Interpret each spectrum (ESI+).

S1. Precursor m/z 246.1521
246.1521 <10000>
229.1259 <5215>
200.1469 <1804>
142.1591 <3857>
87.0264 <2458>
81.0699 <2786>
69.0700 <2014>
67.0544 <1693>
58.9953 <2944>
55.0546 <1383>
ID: Likely 2-octyl-1,3-thiazolidine-4-carboxylic acid, CCCCCCCCC1NC(C(=O)O)CS1 (C12H23NO2S, [M+H]+). Class: Carboxylic acids and derivatives. RT 2.6 min.
Peak assignments: 246.1521 precursor; 229.1259 C12H21O2S+ (NH3 lost); 200.1469 C11H22NS+ (CH2O2 lost); 142.1591 C9H20N+; 87.0264 C4H7S+; 81.0699 C6H9+; 69.0700 C5H9+; 67.0544 C5H7+; 58.9953 C2H3S+; 55.0546 C4H7+
Candidates for C12H23NO2S [M+H]+, with the chance of each: 70% 2-octyl-1,3-thiazolidine-4-carboxylic acid, CCCCCCCCC1NC(C(=O)O)CS1; 30% not listed

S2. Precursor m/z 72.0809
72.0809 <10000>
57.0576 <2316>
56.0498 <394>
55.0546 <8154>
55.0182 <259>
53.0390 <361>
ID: The ion is C4H10N+. Possibly formed in the source. RT 2.5 min.
Peak assignments: 72.0809 precursor; 56.0498 C3H6N+ (CH4 lost); 55.0546 C4H7+ (NH3 lost)

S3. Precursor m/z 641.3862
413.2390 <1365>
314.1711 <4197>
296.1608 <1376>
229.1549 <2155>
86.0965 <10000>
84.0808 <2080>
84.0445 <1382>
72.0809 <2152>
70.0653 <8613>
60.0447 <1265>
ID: Ion C30H53N6O9+, likely [M+H]+ of C30H52N6O9; structure open. RT 2.5 min.
Peak assignments: 413.2390 C19H33N4O6+; 314.1711 C14H24N3O5+; 296.1608 C14H22N3O4+; 229.1549 C11H21N2O3+; 86.0965 C5H12N+; 84.0808 C5H10N+; 84.0445 C4H6NO+; 72.0809 C4H10N+; 70.0653 C4H8N+; 60.0447 C2H6NO+

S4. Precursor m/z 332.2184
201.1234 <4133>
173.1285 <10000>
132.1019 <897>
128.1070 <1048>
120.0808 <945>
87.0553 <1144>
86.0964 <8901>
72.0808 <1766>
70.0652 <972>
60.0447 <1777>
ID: [M+H]+ of C15H29N3O5; a weak lead is Ser-Ile-Leu, CCC(C)C(NC(=O)C(N)CO)C(=O)NC(CC(C)C)C(=O)O or something close to it. Class: Carboxylic acids and derivatives. RT 2.3 min.
Peak assignments: 201.1234 C9H17N2O3+; 173.1285 C8H17N2O2+; 132.1019 C6H14NO2+; 128.1070 C7H14NO+; 120.0808 C8H10N+; 87.0553 C3H7N2O+; 86.0964 C5H12N+; 72.0808 C4H10N+; 70.0652 C4H8N+; 60.0447 C2H6NO+
Candidates for C15H29N3O5 [M+H]+, with the chance of each: 16% Ser-Ile-Ile, CCC(C)C(NC(=O)C(NC(=O)C(N)CO)C(C)CC)C(=O)O; 10% Ser-Ile-Leu, CCC(C)C(NC(=O)C(N)CO)C(=O)NC(CC(C)C)C(=O)O; 4% Ser-Leu-Leu, CC(C)CC(NC(=O)C(CC(C)C)NC(=O)C(N)CO)C(=O)O; 4% Ser-Leu-Ile, CCC(C)C(NC(=O)C(CC(C)C)NC(=O)C(N)CO)C(=O)O; 66% not listed

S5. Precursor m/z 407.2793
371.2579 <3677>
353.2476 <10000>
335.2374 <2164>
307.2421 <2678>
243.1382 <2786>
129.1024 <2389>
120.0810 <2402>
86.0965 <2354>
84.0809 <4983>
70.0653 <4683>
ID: Mass differences fit 2 H2O to 371.2579, 3 H2O to 353.2476. Fragments with one fitting formula: 129.1024 C6H13N2O+, 120.0810 C8H10N+, 86.0965 C5H12N+, 84.0809 C5H10N+, 70.0653 C4H8N+. Possible markers: 120.0810 (phenylalanine immonium), 86.0965 (leucine or isoleucine immonium), 84.0809 (lysine or pipecolate immonium). No formula scored well. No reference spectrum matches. RT 2.6 min.

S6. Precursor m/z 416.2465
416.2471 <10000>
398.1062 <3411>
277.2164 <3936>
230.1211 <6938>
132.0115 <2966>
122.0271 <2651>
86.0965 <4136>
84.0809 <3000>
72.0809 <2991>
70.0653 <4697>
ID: Tentative composition C21H38NO5S+. A better scan would help confirm this. RT 2.6 min.
Peak assignments: 416.2471 precursor; 277.2164 C18H29O2+; 230.1211 C11H20NO2S+; 132.0115 C4H6NO2S+; 122.0271 C3H8NO2S+; 86.0965 C5H12N+; 84.0809 C5H10N+; 72.0809 C4H10N+; 70.0653 C4H8N+

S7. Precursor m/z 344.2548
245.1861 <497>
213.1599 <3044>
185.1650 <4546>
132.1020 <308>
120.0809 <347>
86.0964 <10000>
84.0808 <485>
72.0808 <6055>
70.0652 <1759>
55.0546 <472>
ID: [M+H]+ of C17H33N3O4; a weak lead is Val-Leu-Ile, CCC(C)C(NC(=O)C(CC(C)C)NC(=O)C(N)C(C)C)C(=O)O or something close to it. Class: Polypeptides. RT 2.3 min.
Peak assignments: 245.1861 C12H25N2O3+ (C5H9NO lost); 213.1599 C11H21N2O2+; 185.1650 C10H21N2O+; 86.0964 C5H12N+; 84.0808 C5H10N+; 72.0808 C4H10N+; 70.0652 C4H8N+; 55.0546 C4H7+
Candidates for C17H33N3O4 [M+H]+, with the chance of each: 6% Val-Ile-Ile, CCC(C)C(NC(=O)C(NC(=O)C(N)C(C)C)C(C)CC)C(=O)O; 4% Val-Ile-Leu, CCC(C)C(NC(=O)C(N)C(C)C)C(=O)NC(CC(C)C)C(=O)O; 3% Val-Leu-Ile, CCC(C)C(NC(=O)C(CC(C)C)NC(=O)C(N)C(C)C)C(=O)O; 87% not listed

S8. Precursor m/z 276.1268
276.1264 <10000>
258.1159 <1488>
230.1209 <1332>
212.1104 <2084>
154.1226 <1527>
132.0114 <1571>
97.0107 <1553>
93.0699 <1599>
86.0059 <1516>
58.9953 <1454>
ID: [M+H]+ of C12H21NO4S; best candidate, uncertain: 2-(7-carboxyheptyl)-1,3-thiazolidine-4-carboxylic acid, O=C(O)CCCCCCCC1NC(C(=O)O)CS1. Class: Carboxylic acids and derivatives. RT 2.3 min.
Peak assignments: 276.1264 precursor; 258.1159 C12H20NO3S+ (H2O lost); 230.1209 C11H20NO2S+ (CH2O2 lost); 212.1104 C11H18NOS+ (CH2O2 + H2O lost); 154.1226 C9H16NO+; 132.0114 C4H6NO2S+; 97.0107 C5H5S+; 93.0699 C7H9+; 86.0059 C3H4NS+; 58.9953 C2H3S+
Candidates for C12H21NO4S [M+H]+, with the chance of each: 68% 2-(7-carboxyheptyl)-1,3-thiazolidine-4-carboxylic acid, O=C(O)CCCCCCCC1NC(C(=O)O)CS1; 32% not listed

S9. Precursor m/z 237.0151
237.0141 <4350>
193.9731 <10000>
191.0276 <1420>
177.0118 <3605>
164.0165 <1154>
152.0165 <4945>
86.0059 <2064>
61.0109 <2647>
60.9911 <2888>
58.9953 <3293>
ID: [M+H]+ of C10H8N2OS2; best candidate, uncertain: 2-(4,5-dihydro-1,3-thiazol-2-yl)-1,3-benzothiazol-6-ol, Oc1ccc2nc(C3=NCCS3)sc2c1. Class: Benzothiazoles. RT 2.4 min.
Peak assignments: 237.0141 precursor; 191.0276 C9H7N2OS+ (CH2S lost); 177.0118 C8H5N2OS+ (C2H4S lost); 164.0165 C8H6NOS+ (C2H3NS lost); 152.0165 C7H6NOS+ (C3H3NS lost); 86.0059 C3H4NS+; 61.0109 C2H5S+; 58.9953 C2H3S+
Candidates for C10H8N2OS2 [M+H]+, with the chance of each: 52% 2-(4,5-dihydro-1,3-thiazol-2-yl)-1,3-benzothiazol-6-ol, Oc1ccc2nc(C3=NCCS3)sc2c1; 7% 2-(4,5-dihydro-1,3-thiazol-2-yl)-1,3-benzothiazol-4-ol, Oc1cccc2sc(C3=NCCS3)nc12; 41% not listed

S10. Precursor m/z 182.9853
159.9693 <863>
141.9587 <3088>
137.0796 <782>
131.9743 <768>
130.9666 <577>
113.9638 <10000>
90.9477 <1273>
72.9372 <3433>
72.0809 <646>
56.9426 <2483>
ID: Likely inorganic or metal-containing ion. RT 2.0 min.

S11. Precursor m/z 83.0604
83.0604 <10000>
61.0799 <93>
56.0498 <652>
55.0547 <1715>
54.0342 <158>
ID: Ion C4H7N2+, likely [M+H]+ of C4H6N2; structure open. RT 2.5 min.

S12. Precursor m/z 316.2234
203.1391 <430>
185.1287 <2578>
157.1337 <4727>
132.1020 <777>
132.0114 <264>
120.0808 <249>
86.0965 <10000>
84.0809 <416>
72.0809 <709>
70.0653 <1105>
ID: [M+H]+ of C15H29N3O4; a weak lead is Ala-Leu-Ile, CCC(C)C(NC(=O)C(CC(C)C)NC(=O)C(C)N)C(=O)O or something close to it. RT 2.3 min.
Peak assignments: 203.1391 C9H19N2O3+; 185.1287 C9H17N2O2+; 157.1337 C8H17N2O+; 132.1020 C6H14NO2+; 86.0965 C5H12N+; 84.0809 C5H10N+; 72.0809 C4H10N+; 70.0653 C4H8N+

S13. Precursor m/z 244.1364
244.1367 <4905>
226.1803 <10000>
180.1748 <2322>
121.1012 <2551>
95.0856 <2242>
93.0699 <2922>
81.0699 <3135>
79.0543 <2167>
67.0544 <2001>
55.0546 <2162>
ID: Ion C12H22NO2S+, likely [M+H]+ of C12H21NO2S; structure open. RT 2.6 min.
Peak assignments: 244.1367 precursor; 180.1748 C12H22N+ (O2S lost); 121.1012 C9H13+; 95.0856 C7H11+; 93.0699 C7H9+; 81.0699 C6H9+; 79.0543 C6H7+; 67.0544 C5H7+; 55.0546 C4H7+
Candidates for C12H21NO2S [M+H]+, with the chance of each: 18% CCCCCC=CCC1NC(C(=O)O)CS1 (in silico); 82% not listed

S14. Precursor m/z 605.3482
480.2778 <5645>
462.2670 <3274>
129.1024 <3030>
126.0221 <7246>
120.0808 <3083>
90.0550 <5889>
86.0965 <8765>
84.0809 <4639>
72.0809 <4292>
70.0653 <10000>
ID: Tentative composition C29H53N2O9S+. RT 2.5 min.
Peak assignments: 480.2778 C26H42NO5S+; 462.2670 C26H40NO4S+; 129.1024 C6H13N2O+; 126.0221 C2H8NO3S+; 120.0808 C8H10N+; 90.0550 C3H8NO2+; 86.0965 C5H12N+; 84.0809 C5H10N+; 72.0809 C4H10N+; 70.0653 C4H8N+

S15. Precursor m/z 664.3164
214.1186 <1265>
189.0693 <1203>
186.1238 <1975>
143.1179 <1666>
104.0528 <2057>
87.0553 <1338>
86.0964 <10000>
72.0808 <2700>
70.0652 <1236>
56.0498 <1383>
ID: Ion C27H50N7O8S2+, likely [M+H]+ of C27H49N7O8S2; structure open. Class: Carboxylic acids and derivatives. RT 2.3 min.
Peak assignments: 214.1186 C9H16N3O3+; 186.1238 C8H16N3O2+; 143.1179 C7H15N2O+; 104.0528 C4H10NS+; 87.0553 C3H7N2O+; 86.0964 C5H12N+; 72.0808 C4H10N+; 70.0652 C4H8N+; 56.0498 C3H6N+
Candidates for C27H49N7O8S2 [M+H]+, with the chance of each: 12% CCC(C)C(NC(=O)CNC(=O)C(N)CCSC)C(=O)NC(CC(N)=O)C(=O)NC(C(=O)NC(CCSC)C(=O)O)C(C)C (in silico); 88% not listed

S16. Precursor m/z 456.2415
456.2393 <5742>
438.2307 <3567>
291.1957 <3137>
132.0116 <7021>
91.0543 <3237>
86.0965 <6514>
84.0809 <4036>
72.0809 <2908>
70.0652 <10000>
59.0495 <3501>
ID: The ion is C23H38NO6S+. A better scan would help confirm this. RT 2.6 min.
Peak assignments: 456.2393 precursor; 438.2307 C23H36NO5S+ (H2O lost); 291.1957 C18H27O3+; 132.0116 C4H6NO2S+; 91.0543 C7H7+; 86.0965 C5H12N+; 84.0809 C5H10N+; 72.0809 C4H10N+; 70.0652 C4H8N+; 59.0495 C3H7O+

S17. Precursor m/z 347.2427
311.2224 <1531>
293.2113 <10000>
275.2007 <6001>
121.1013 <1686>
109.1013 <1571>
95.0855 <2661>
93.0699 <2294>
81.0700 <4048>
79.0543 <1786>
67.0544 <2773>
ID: Ion C18H35O6+, likely [M+H]+ of C18H34O6; structure open. Class: Fatty Acyls. RT 2.6 min.
Peak assignments: 311.2224 C18H31O4+ (2 H2O lost); 293.2113 C18H29O3+ (3 H2O lost); 275.2007 C18H27O2+ (H8O4 lost); 121.1013 C9H13+; 109.1013 C8H13+; 95.0855 C7H11+; 93.0699 C7H9+; 81.0700 C6H9+; 79.0543 C6H7+; 67.0544 C5H7+
Candidates for C18H34O6 [M+H]+, with the chance of each: 30% Phloionic acid, O=C(O)CCCCCCCC(O)C(O)CCCCCCCC(=O)O; 70% not listed

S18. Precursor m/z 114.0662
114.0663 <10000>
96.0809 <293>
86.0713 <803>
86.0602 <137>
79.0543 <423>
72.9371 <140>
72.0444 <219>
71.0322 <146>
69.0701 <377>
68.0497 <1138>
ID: The ion is C4H8N3O+. RT 2.5 min.

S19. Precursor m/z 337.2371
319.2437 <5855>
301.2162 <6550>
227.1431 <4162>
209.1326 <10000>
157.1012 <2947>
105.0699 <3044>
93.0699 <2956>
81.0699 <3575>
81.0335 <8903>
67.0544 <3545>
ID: Ion C20H33O4+, likely [M+H]+ of C20H32O4; structure open. RT 2.6 min.
Peak assignments: 301.2162 C20H29O2+ (2 H2O lost); 157.1012 C12H13+; 105.0699 C8H9+; 93.0699 C7H9+; 81.0699 C6H9+; 81.0335 C5H5O+; 67.0544 C5H7+

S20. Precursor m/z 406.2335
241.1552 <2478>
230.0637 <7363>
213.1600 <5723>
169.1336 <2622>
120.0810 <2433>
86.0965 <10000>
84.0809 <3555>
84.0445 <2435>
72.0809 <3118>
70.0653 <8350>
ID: Tentative composition C21H32N3O5+. Class: Carboxylic acids and derivatives. RT 2.5 min.
Peak assignments: 241.1552 C12H21N2O3+; 213.1600 C11H21N2O2+; 169.1336 C9H17N2O+; 120.0810 C8H10N+; 86.0965 C5H12N+; 84.0809 C5H10N+; 84.0445 C4H6NO+; 72.0809 C4H10N+; 70.0653 C4H8N+

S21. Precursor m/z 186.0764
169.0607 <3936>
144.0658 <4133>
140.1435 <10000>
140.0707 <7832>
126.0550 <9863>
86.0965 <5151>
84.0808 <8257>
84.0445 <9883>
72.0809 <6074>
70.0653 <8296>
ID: The ion is C8H12NO4+. RT 2.0 min.
Peak assignments: 144.0658 C6H10NO3+ (C2H2O lost); 140.0707 C7H10NO2+ (CH2O2 lost); 126.0550 C6H8NO2+ (C2H4O2 lost); 86.0965 C5H12N+ (C3O4 lost); 84.0808 C5H10N+; 84.0445 C4H6NO+; 72.0809 C4H10N+; 70.0653 C4H8N+
Candidates, with the chance of each: 8% CC(=O)NC1C2OCC(O2)C(O)C1O as [M+H-H2O]+; 3% N-Acetyl-D-Mannosamine, CC(=O)NC(C=O)C(O)C(O)C(O)CO as [M+H-2H2O]+; 89% not listed

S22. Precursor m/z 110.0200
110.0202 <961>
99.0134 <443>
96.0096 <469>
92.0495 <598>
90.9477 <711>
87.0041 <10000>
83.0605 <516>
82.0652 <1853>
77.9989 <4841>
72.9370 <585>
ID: No formula scored well. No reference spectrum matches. RT 2.6 min.

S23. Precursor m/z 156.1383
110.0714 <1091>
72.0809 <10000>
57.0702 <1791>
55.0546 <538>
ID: Ion C9H18NO+, likely [M+H]+ of C9H17NO; structure open. RT 2.5 min.
Peak assignments: 72.0809 C4H10N+ (C5H8O lost); 57.0702 C4H9+ (C5H9NO lost); 55.0546 C4H7+
Candidates, with the chance of each: 5% Imagabalin, CCCC(C)CC(N)CC(=O)O as [M+H-H2O]+; 3% 3-methyl-N-(2-methylprop-2-enyl)butanamide, C=C(C)CNC(=O)CC(C)C as [M+H]+; 3% 1-pyrrolidin-1-ylpentan-1-one, CCCCC(=O)N1CCCC1 as [M+H]+; 89% not listed

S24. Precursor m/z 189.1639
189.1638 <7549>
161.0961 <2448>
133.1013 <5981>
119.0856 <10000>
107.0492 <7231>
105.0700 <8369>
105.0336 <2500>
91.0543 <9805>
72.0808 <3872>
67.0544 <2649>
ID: Mass differences fit C4H8 to 133.1013. Fragments with one fitting formula: 133.1013 C10H13+, 119.0856 C9H11+, 105.0700 C8H9+, 91.0543 C7H7+, 67.0544 C5H7+. Possible markers: 91.0543 (benzyl or tropylium). No formula scored well. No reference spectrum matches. RT 2.6 min.

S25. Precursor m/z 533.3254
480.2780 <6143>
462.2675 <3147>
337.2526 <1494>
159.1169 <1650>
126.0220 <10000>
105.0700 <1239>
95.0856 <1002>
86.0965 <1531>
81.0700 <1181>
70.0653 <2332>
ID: [M+NH4]+ of C26H45NO7S; a weak lead is taurohyocholic acid, CC(CCC(=O)NCCS(=O)(=O)O)C1CCC2C3C(O)C(O)C4CC(O)CCC4(C)C3CCC12C or something close to it. Class: Steroids and steroid derivatives. RT 2.5 min.
Peak assignments: 480.2780 C26H42NO5S+ (2 H2O + NH3 lost); 462.2675 C26H40NO4S+ (H9NO3 lost); 159.1169 C12H15+; 126.0220 C2H8NO3S+; 105.0700 C8H9+; 95.0856 C7H11+; 86.0965 C5H12N+; 81.0700 C6H9+; 70.0653 C4H8N+
Candidates for C26H45NO7S [M+NH4]+, with the chance of each: 13% CC(CCC(=O)NCCS(=O)(=O)O)C1CCC2C3(O)CCC4CC(O)CCC4(C)C3CC(O)C12C; 5% CC1CC(O)CC2CC(O)C3C(CC(O)C4(C)C(C(C)CCC(=O)NCCS(=O)(=O)O)CCC34)C12; 4% taurohyocholic acid, CC(CCC(=O)NCCS(=O)(=O)O)C1CCC2C3C(O)C(O)C4CC(O)CCC4(C)C3CCC12C; 3% CC(CCC(=O)NCCS(=O)(=O)O)C1CCC2(O)C3C(O)CC4CC(O)CCC4(C)C3CCC12C; 75% not listed

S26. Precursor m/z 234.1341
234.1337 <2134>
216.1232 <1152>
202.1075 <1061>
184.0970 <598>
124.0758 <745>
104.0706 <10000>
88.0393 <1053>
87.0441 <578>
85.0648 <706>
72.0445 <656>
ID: [M+H]+ of C10H19NO5; best candidate, uncertain: Methyl pantothenate, COC(=O)CCNC(=O)C(O)C(C)(C)CO. Class: Carboxylic acids and derivatives. RT 2.2 min.
Peak assignments: 234.1337 precursor; 216.1232 C10H18NO4+ (H2O lost); 202.1075 C9H16NO4+ (CH4O lost); 184.0970 C9H14NO3+ (CH6O2 lost); 124.0758 C7H10NO+; 104.0706 C4H10NO2+; 88.0393 C3H6NO2+; 87.0441 C4H7O2+; 85.0648 C5H9O+; 72.0445 C3H6NO+
Candidates for C10H19NO5 [M+H]+, with the chance of each: 64% Methyl pantothenate, COC(=O)CCNC(=O)C(O)C(C)(C)CO; 36% not listed

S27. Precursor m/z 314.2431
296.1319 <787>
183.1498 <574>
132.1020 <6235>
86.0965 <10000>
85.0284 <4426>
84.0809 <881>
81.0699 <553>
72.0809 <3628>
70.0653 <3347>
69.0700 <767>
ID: Fragments with one fitting formula: 132.1020 C6H14NO2+, 86.0965 C5H12N+, 85.0284 C4H5O2+, 84.0809 C5H10N+, 81.0699 C6H9+, 72.0809 C4H10N+, 70.0653 C4H8N+, 69.0700 C5H9+. Possible markers: 86.0965 (leucine or isoleucine immonium), 70.0653 (proline immonium). Formula candidates: C16H32N3O3+ (score 0.15, explains 96%). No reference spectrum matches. RT 2.5 min.

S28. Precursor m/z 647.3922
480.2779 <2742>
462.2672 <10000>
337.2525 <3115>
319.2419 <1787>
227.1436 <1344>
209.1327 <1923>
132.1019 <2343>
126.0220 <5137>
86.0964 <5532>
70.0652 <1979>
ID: Fragments with one fitting formula: 132.1019 C6H14NO2+, 86.0964 C5H12N+, 70.0652 C4H8N+. Possible markers: 86.0964 (leucine or isoleucine immonium), 70.0652 (proline immonium). No formula scored well. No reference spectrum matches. RT 2.6 min.

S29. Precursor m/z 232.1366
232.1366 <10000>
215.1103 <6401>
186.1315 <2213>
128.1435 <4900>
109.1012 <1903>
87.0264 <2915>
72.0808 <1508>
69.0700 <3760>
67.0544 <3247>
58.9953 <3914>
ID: [M+H]+ of C11H21NO2S; best candidate, uncertain: 2-heptyl-1,3-thiazolidine-4-carboxylic acid, CCCCCCCC1NC(C(=O)O)CS1. Class: Carboxylic acids and derivatives. RT 2.6 min.
Peak assignments: 232.1366 precursor; 215.1103 C11H19O2S+ (NH3 lost); 186.1315 C10H20NS+ (CH2O2 lost); 128.1435 C8H18N+; 109.1012 C8H13+; 87.0264 C4H7S+; 72.0808 C4H10N+; 69.0700 C5H9+; 67.0544 C5H7+; 58.9953 C2H3S+
Candidates for C11H21NO2S [M+H]+, with the chance of each: 70% 2-heptyl-1,3-thiazolidine-4-carboxylic acid, CCCCCCCC1NC(C(=O)O)CS1; 3% 2-heptan-3-yl-1,3-thiazolidine-4-carboxylic acid, CCCCC(CC)C1NC(C(=O)O)CS1; 27% not listed

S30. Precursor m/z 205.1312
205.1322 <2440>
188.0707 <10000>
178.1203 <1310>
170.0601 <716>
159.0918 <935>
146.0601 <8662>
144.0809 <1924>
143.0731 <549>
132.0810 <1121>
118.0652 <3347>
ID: Tentative composition C10H18N2NaO+. A better scan would help confirm this. Some main peaks are unassigned, so the spectrum may be mixed. RT 2.5 min.

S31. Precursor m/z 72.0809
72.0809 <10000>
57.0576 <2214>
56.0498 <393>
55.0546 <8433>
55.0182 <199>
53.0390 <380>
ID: The ion is C4H10N+. RT 2.1 min.
Peak assignments: 72.0809 precursor; 56.0498 C3H6N+ (CH4 lost); 55.0546 C4H7+ (NH3 lost)

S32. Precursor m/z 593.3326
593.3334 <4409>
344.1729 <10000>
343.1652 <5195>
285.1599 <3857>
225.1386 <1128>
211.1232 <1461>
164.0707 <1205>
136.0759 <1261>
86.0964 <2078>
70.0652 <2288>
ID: Ion C33H45N4O6+, likely [M+H]+ of C33H44N4O6; structure open. Class: Tetrapyrroles and derivatives. RT 2.4 min.
Peak assignments: 593.3334 precursor; 344.1729 C19H24N2O4+•; 343.1652 C19H23N2O4+; 285.1599 C17H21N2O2+; 225.1386 C15H17N2+; 211.1232 C14H15N2+; 164.0707 C9H10NO2+; 136.0759 C8H10NO+; 86.0964 C5H12N+; 70.0652 C4H8N+
Candidates for C33H44N4O6 [M+H]+, with the chance of each: 17% CCC1=C(C)C(CC2=NC(=Cc3[nH]c(CC4NC(=O)C(C)C4CC)c(C)c3CCC(=O)O)C(CCC(=O)O)=C2C)NC1=O (in silico); 83% not listed

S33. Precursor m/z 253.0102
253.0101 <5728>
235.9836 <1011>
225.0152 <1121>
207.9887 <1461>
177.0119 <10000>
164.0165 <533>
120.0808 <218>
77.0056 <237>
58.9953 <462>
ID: [M+H]+ of C10H8N2O2S2; best candidate, uncertain: Oc1ccc2nc(C3=NC(O)CS3)sc2c1. Class: Benzothiazoles. RT 2.4 min.
Peak assignments: 253.0101 precursor; 235.9836 C10H6NO2S2+ (NH3 lost); 225.0152 C9H9N2OS2+ (CO lost); 207.9887 C9H6NOS2+ (CH3NO lost); 177.0119 C8H5N2OS+ (C2H4OS lost); 164.0165 C8H6NOS+ (C2H3NOS lost); 58.9953 C2H3S+
Candidates for C10H8N2O2S2 [M+H]+, with the chance of each: 63% Oc1ccc2nc(C3=NC(O)CS3)sc2c1; 3% Oc1cccc2sc(C3=NC(O)CS3)nc12 (in silico); 34% not listed

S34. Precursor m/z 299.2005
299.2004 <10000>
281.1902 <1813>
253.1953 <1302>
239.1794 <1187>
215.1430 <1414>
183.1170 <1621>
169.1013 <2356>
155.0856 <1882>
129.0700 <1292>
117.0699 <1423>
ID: Mass differences fit H2O to 281.1902, CH2O2 to 253.1953, C2H4O2 to 239.1794. Fragments with one fitting formula: 169.1013 C13H13+, 155.0856 C12H11+, 129.0700 C10H9+, 117.0699 C9H9+. No formula scored well. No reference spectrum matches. RT 2.5 min.

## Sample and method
Organism or sample type: Mus musculus
MS platform: Q Exactive
Study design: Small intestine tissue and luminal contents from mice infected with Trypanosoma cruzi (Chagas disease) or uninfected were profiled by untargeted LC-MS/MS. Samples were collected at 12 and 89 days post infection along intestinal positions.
Sample metadata: material: small intestine tissue; treatment: Trypanosoma cruzi infection; method: C8 reverse phase, positive mode, Q Exactive ddMS2; distance from anus: 25 cm; time: 89 days post infection; setting: jejunum; health: Chagas disease
Title: Mice GIMap Small-Intestine Positive
